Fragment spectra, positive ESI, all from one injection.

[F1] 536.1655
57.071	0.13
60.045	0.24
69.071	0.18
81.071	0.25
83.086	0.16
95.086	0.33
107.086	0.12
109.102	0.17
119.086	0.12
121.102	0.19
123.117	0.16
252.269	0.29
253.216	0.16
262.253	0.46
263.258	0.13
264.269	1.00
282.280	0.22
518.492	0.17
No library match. Formula: undetermined. By mass alone: 123.117 C9H15+, 121.102 C9H13+, 119.086 C9H11+, 109.102 C8H13+, 107.086 C8H11+, 95.086 C7H11+, 83.086 C6H11+, 81.071 C6H9+, 60.045 C2H6NO+, 57.071 C4H9+. RT = 830 s

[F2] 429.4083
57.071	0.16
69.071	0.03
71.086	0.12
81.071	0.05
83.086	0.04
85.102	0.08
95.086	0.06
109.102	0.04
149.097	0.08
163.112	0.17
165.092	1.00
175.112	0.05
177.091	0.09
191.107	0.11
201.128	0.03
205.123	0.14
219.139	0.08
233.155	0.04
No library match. Formula: undetermined. By mass alone: 163.112 C11H15O+, 149.097 C10H13O+, 95.086 C7H11+, 85.102 C6H13+, 81.071 C6H9+, 71.086 C5H11+. RT = 832 s

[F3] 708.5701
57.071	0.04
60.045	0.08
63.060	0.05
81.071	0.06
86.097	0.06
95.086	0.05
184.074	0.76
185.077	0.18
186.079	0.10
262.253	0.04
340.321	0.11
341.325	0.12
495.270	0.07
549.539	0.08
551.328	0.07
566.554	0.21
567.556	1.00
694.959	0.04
Best ion formula, uncertain: C38H80N2O7P+. The selected precursor is its M+1 isotope peak. RT = 828 s

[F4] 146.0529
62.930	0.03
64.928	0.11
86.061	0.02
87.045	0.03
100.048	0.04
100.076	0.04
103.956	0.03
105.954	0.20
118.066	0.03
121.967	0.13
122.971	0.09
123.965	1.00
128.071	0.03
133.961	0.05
Best ion formula, uncertain: C6H9O4+. The selected precursor is its M+1 isotope peak. RT = 830 s

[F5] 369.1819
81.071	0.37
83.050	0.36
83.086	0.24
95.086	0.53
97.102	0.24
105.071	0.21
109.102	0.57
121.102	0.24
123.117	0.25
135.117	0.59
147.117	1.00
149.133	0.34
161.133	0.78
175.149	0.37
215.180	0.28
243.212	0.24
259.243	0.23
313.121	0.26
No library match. Candidate ion formulas, none certain: C19H30O5P+, score 0.56. The first would be C19H29O5P as [M+H]+. Under C19H30O5P+: peaks explained: 313.121 C15H22O5P+, 243.212 C18H27+, 215.180 C16H23+, 175.149 C13H19+, 161.133 C12H17+, 149.133 C11H17+, 147.117 C11H15+, 135.117 C10H15+, 123.117 C9H15+, 121.102 C9H13+, 109.102 C8H13+, 105.071 C8H9+, 97.102 C7H13+, 95.086 C7H11+, 83.086 C6H11+, 83.050 C5H7O+, 81.071 C6H9+. Losses from the precursor: C4H8 to 313.121. RT = 832 s

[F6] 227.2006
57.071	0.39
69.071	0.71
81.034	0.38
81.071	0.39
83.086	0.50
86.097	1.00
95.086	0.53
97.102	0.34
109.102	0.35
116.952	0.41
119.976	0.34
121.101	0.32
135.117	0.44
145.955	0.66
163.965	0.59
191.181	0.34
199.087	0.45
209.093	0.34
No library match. Formula: undetermined. Losses from the precursor: 2 H2O to 191.181. By mass alone: 109.102 C8H13+, 97.102 C7H13+, 95.086 C7H11+, 83.086 C6H11+, 81.071 C6H9+, 69.071 C5H9+. RT = 827 s

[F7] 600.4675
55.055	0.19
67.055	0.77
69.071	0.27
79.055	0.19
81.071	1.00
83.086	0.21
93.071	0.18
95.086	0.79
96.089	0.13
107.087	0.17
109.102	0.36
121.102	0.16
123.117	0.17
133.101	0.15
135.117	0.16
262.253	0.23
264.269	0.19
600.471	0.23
Best ion formula, uncertain: C30H66NO10+. This spectrum alone may not be enough to confirm it. Estimated probability 0.65. RT = 832 s.
Peak formulas, by exact mass: 600.471 C30H66NO10+ (precursor); 135.117 C10H15+; 133.101 C10H13+; 123.117 C9H15+; 121.102 C9H13+; 109.102 C8H13+; 107.087 C8H11+; 95.086 C7H11+; 93.071 C7H9+; 83.086 C6H11+; 81.071 C6H9+; 79.055 C6H7+; 69.071 C5H9+; 67.055 C5H7+; 55.055 C4H7+
Candidates for C30H62O10 [M+NH4]+, with the chance of each: Polidocanol, CCCCCCCCCCCCOCCOCCOCCOCCOCCOCCOCCOCCOCCO (0.39); other (0.61)

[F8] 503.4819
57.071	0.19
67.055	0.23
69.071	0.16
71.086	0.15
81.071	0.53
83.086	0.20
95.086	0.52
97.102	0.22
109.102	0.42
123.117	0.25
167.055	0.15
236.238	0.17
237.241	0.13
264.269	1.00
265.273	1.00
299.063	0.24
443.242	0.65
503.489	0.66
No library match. Formula: undetermined. By mass alone: 123.117 C9H15+, 109.102 C8H13+, 97.102 C7H13+, 95.086 C7H11+, 83.086 C6H11+, 71.086 C5H11+, 69.071 C5H9+, 67.055 C5H7+. RT = 832 s

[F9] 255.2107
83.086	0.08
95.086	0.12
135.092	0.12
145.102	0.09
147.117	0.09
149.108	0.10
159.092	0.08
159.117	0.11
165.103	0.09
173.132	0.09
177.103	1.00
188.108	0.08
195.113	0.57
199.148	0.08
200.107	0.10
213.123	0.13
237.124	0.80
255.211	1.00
Best ion formula, uncertain: C19H27+. May be an in-source fragment. Much of the strong signal is not assigned to this ion. RT = 827 s

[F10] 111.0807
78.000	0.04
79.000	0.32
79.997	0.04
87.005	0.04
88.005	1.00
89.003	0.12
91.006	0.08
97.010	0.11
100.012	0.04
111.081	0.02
Best ion formula, uncertain: C7H11O+. May be an in-source fragment. Much of the strong signal is not assigned to this ion. RT = 831 s

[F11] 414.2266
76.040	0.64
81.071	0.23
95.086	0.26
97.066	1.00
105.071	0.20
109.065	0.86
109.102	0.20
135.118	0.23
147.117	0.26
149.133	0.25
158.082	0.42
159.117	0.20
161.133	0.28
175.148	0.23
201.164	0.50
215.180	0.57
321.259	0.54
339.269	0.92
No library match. Formula: undetermined. By mass alone: 161.133 C12H17+, 159.117 C12H15+, 158.082 C7H12NO3+, 149.133 C11H17+, 147.117 C11H15+, 135.118 C10H15+, 109.102 C8H13+, 109.065 C7H9O+, 105.071 C8H9+, 97.066 C6H9O+, 95.086 C7H11+, 81.071 C6H9+, 76.040 C2H6NO2+. RT = 831 s

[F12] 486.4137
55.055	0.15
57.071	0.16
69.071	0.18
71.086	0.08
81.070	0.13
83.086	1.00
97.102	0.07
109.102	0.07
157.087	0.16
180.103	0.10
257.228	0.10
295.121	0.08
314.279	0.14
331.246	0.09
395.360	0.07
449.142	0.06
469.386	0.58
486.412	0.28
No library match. Formula: undetermined. By mass alone: 157.087 C8H13O3+, 109.102 C8H13+, 97.102 C7H13+, 83.086 C6H11+, 81.070 C6H9+, 71.086 C5H11+, 69.071 C5H9+, 55.055 C4H7+. RT = 826 s

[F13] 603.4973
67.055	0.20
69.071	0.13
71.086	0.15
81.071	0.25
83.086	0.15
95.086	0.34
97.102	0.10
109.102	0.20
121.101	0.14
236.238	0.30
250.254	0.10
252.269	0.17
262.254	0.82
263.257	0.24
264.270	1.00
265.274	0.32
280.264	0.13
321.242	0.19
The ion is C36H68NaO5+. Much of the strong signal is not assigned to this ion. RT = 833 s

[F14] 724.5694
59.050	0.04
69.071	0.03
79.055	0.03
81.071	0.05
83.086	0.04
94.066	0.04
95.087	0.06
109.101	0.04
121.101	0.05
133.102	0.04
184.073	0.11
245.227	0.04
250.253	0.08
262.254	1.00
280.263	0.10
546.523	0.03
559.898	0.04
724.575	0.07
Tentatively the lipid HexCer 36:3;O2 (C42H77NO8, [M+H]+). Estimated probability 0.58. RT = 831 s.
Peak formulas, by exact mass: 724.575 C42H78NO8+ (precursor); 262.254 C18H32N+; 245.227 C18H29+; 184.073 C9H12O4+•; 133.102 C10H13+; 121.101 C9H13+; 109.101 C8H13+; 95.087 C7H11+; 83.086 C6H11+; 81.071 C6H9+

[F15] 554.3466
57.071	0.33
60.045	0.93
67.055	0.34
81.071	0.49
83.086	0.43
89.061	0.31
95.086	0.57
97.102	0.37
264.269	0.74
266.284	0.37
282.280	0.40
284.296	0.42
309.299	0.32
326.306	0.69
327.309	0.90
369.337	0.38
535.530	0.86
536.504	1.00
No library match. Formula: undetermined. By mass alone: 97.102 C7H13+, 95.086 C7H11+, 89.061 C4H9O2+, 83.086 C6H11+, 81.071 C6H9+, 60.045 C2H6NO+. RT = 828 s

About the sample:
Source given for the study: cereal vinegar sediment (food)
MS platform: Q Exactive HF-X
Sample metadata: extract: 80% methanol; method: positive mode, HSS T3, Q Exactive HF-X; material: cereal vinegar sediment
Project: LC-MS raw data for cereal vinegar sediments
